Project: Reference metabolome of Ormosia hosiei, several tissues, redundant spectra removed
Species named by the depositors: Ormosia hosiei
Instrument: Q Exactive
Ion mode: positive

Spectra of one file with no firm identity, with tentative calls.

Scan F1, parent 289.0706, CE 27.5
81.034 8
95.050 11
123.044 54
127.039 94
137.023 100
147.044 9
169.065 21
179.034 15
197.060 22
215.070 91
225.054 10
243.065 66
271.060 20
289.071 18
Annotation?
[M+H]+ of C15H12O6; a weak lead is Fustin, O=C1c2ccc(O)cc2OC(c2ccc(O)c(O)c2)C1O or something close to it. Estimated probability 0.69.
Chance of each structure for C15H12O6 [M+H]+: Fustin, O=C1c2ccc(O)cc2OC(c2ccc(O)c(O)c2)C1O, p=0.26 | other, p=0.74
Peaks: 81.034: C5H5O+ | 95.050: C6H7O+ | 123.044: C7H7O2+ | 127.039: C6H7O3+ | 137.023: C7H5O3+ | 147.044: C9H7O2+ | 169.065: C12H9O+ | 179.034: C9H7O4+ | 197.060: C13H9O2+ | 215.070: C13H11O3+ | 225.054: C14H9O3+ | 243.065: C14H11O4+ | 271.060: C15H11O5+ | 289.071: precursor

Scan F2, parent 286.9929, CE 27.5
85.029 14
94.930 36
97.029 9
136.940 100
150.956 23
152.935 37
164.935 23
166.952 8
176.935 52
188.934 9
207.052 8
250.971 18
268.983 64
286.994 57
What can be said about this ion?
Neutral losses: H2O to 268.983, 2 H2O to 250.971. Small ions: 85.029 C4H5O2+.

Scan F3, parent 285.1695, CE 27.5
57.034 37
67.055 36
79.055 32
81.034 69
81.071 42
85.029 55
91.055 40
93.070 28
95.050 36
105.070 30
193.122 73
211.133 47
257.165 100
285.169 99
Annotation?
C15H25O5+; most likely C15H24O5 as [M+H]+. No structure assigned. Class: Fatty Acyls. Estimated probability 0.71.
Chance of each structure for C15H24O5 [M+H]+: O=C(CCCCCCCc1ccco1)OCC(O)CO (in silico), p=0.11 | CCC=CCC1C(=O)CCC1CC(=O)OCC(O)CO, p=0.10 | other, p=0.79
Peaks: 57.034: C3H5O+ | 67.055: C5H7+ | 79.055: C6H7+ | 81.034: C5H5O+ | 81.071: C6H9+ | 85.029: C4H5O2+ | 91.055: C7H7+ | 93.070: C7H9+ | 95.050: C6H7O+ | 105.070: C8H9+ | 193.122: C12H17O2+ | 211.133: C12H19O3+ | 285.169: precursor

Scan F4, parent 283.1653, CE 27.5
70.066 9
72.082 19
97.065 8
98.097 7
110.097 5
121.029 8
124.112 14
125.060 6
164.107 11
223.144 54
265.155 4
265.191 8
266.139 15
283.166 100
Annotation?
Neutral losses: NH3 to 266.139, C2H4O2 to 223.144. Small ions: 164.107 C10H14NO+, 125.060 C7H9O2+, 124.112 C8H14N+, 110.097 C7H12N+, 98.097 C6H12N+, 97.065 C6H9O+.

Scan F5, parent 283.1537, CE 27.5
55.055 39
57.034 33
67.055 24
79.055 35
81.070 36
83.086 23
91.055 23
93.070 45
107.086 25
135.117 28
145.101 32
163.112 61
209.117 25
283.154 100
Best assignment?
C15H23O5+; most likely C15H22O5 as [M+H]+. No structure assigned. Estimated probability 0.81.
Peaks: 55.055: C4H7+ | 57.034: C3H5O+ | 67.055: C5H7+ | 79.055: C6H7+ | 81.070: C6H9+ | 83.086: C6H11+ | 91.055: C7H7+ | 93.070: C7H9+ | 107.086: C8H11+ | 135.117: C10H15+ | 145.101: C11H13+ | 163.112: C11H15O+ | 209.117: C12H17O3+ | 283.154: precursor

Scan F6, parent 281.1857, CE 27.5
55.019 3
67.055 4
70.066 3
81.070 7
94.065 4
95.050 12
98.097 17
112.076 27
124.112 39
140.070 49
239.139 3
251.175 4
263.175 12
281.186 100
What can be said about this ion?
Best ion formula, uncertain: C15H25N2O3+. The call may need more than this one scan. Estimated probability 0.74.
Peaks: 55.019: C3H3O+ | 67.055: C5H7+ | 70.066: C4H8N+ | 81.070: C6H9+ | 94.065: C6H8N+ | 95.050: C6H7O+ | 98.097: C6H12N+ | 112.076: C6H10NO+ | 124.112: C8H14N+ | 140.070: C7H10NO2+ | 239.139: C12H19N2O3+ | 251.175: C14H23N2O2+ | 263.175: C15H23N2O2+ | 281.186: precursor

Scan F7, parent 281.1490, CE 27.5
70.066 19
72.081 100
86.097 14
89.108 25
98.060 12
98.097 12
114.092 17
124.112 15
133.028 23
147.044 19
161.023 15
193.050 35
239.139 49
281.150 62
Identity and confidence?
Best ion formula, uncertain: C14H21N2O4+. Estimated probability 0.50.
Peaks: 70.066: C4H8N+ | 72.081: C4H10N+ | 86.097: C5H12N+ | 89.108: C4H13N2+ | 98.060: C5H8NO+ | 98.097: C6H12N+ | 114.092: C6H12NO+ | 124.112: C8H14N+ | 133.028: C8H5O2+ | 147.044: C9H7O2+ | 193.050: C10H9O4+ | 239.139: C12H19N2O3+ | 281.150: precursor

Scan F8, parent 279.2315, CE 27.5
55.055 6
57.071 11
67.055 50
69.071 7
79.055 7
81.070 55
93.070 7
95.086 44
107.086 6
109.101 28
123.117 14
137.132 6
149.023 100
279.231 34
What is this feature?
Ion formula C18H31O2+; adduct and structure open. Class: Fatty Acyls. Estimated probability 1.00.
Peaks: 55.055: C4H7+ | 57.071: C4H9+ | 67.055: C5H7+ | 69.071: C5H9+ | 79.055: C6H7+ | 81.070: C6H9+ | 93.070: C7H9+ | 95.086: C7H11+ | 107.086: C8H11+ | 109.101: C8H13+ | 123.117: C9H15+ | 137.132: C10H17+ | 279.231: precursor

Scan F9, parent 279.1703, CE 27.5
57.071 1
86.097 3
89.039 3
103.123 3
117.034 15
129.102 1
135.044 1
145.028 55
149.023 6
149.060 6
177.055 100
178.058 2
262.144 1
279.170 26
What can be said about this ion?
Likely Feruloylcadaverine, COc1cc(C=CC(=O)NCCCCCN)ccc1O (C15H22N2O3, [M+H]+). Class: Cinnamic acids and derivatives. Estimated probability 0.72.
Chance of each structure for C15H22N2O3 [M+H]+: Feruloylcadaverine, COc1cc(C=CC(=O)NCCCCCN)ccc1O, p=0.72 | other, p=0.28
Peaks: 117.034: C8H5O+ | 145.028: C9H5O2+ | 149.023: C8H5O3+ | 149.060: C9H9O2+ from *C=Cc1ccc(O)c(OC)c1 | 177.055: C10H9O3+ feruloyl acylium | 279.170: precursor

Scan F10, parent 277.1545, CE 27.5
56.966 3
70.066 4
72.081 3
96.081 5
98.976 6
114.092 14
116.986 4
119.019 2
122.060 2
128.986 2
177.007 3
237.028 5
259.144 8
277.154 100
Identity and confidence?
C15H21N2O3+; most likely C15H20N2O3 as [M+H]+. No structure assigned. Estimated probability 0.81.
Peaks: 70.066: C4H8N+ | 72.081: C4H10N+ | 96.081: C6H10N+ | 114.092: C6H12NO+ | 122.060: C7H8NO+ | 259.144: C15H19N2O2+ | 277.154: precursor

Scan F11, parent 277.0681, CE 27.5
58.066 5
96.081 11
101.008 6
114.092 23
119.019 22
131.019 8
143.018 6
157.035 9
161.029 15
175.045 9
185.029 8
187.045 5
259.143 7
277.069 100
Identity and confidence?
Small ions: 114.092 C6H12NO+, 96.081 C6H10N+, 58.066 C3H8N+.

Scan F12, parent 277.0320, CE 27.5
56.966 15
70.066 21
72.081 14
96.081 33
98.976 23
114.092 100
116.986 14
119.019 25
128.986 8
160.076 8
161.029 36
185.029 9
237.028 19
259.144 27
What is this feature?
Unassigned.

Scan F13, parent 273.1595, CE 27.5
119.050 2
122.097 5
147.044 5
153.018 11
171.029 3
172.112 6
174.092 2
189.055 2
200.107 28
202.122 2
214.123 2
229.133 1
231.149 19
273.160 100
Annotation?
C16H21N2O2+; most likely C16H20N2O2 as [M+H]+. No structure assigned. Estimated probability 0.81.
Peaks: 119.050: C8H7O+ | 122.097: C8H12N+ | 147.044: C9H7O2+ | 172.112: C12H14N+ | 174.092: C11H12NO+ | 200.107: C13H14NO+ | 202.122: C13H16NO+ | 214.123: C14H16NO+ | 231.149: C14H19N2O+ | 273.160: precursor

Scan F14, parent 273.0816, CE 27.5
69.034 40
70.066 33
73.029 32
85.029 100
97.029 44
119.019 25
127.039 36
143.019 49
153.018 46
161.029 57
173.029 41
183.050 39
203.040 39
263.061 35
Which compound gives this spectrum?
Small ions: 85.029 C4H5O2+.

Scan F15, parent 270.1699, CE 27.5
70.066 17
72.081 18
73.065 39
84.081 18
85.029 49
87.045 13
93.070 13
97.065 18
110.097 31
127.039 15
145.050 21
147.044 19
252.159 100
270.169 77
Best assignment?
Neutral losses: H2O to 252.159. Small ions: 127.039 C6H7O3+, 110.097 C7H12N+, 97.065 C6H9O+, 93.070 C7H9+, 87.045 C4H7O2+, 85.029 C4H5O2+, 84.081 C5H10N+, 72.081 C4H10N+.
